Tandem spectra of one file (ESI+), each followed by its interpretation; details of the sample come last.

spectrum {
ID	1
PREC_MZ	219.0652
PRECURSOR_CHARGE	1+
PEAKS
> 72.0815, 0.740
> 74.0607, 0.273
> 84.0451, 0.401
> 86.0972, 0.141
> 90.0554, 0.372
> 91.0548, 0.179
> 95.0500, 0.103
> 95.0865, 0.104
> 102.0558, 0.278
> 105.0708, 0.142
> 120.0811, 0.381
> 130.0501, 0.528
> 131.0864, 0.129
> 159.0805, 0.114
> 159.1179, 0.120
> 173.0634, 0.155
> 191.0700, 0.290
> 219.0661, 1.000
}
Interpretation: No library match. Formula: undetermined. Neutral losses: CO to 191.0700. Fragments with one fitting formula: 131.0864 C10H11+, 91.0548 C7H7+, 90.0554 C3H8NO2+, 86.0972 C5H12N+, 84.0451 C4H6NO+, 74.0607 C3H8NO+, 72.0815 C4H10N+. Elutes at 2.3 min.

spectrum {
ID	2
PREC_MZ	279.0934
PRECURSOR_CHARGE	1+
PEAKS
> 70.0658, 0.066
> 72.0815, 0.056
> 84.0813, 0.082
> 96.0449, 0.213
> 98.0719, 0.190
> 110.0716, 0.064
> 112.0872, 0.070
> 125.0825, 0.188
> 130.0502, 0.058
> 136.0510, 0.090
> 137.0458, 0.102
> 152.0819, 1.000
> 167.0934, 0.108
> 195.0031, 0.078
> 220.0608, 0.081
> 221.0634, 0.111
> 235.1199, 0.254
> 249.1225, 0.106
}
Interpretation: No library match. Ranked ion formulas (unconfirmed): C8H15N4O7+ 0.27. Fragments with one fitting formula: 167.0934 C7H11N4O+, 96.0449 C5H6NO+, 84.0813 C5H10N+, 72.0815 C4H10N+, 70.0658 C4H8N+. Elutes at 2.4 min.

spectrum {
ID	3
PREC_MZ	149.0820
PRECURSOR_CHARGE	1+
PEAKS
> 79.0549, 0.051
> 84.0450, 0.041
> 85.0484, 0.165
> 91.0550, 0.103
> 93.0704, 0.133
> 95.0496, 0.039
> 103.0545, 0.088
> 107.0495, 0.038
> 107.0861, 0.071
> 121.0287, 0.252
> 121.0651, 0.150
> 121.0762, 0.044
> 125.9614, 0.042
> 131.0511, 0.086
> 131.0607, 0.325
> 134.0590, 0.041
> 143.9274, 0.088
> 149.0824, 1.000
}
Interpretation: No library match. Formula: undetermined. Neutral losses: 3 H2O to 95.0496. Fragments with one fitting formula: 121.0762 C7H9N2+, 121.0651 C8H9O+, 107.0495 C7H7O+, 103.0545 C8H7+, 95.0496 C6H7O+, 84.0450 C4H6NO+. Elutes at 2.3 min.

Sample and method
Instrument: Q Exactive
Extract: PBS
Medium: SY
Run type: medium control
Project: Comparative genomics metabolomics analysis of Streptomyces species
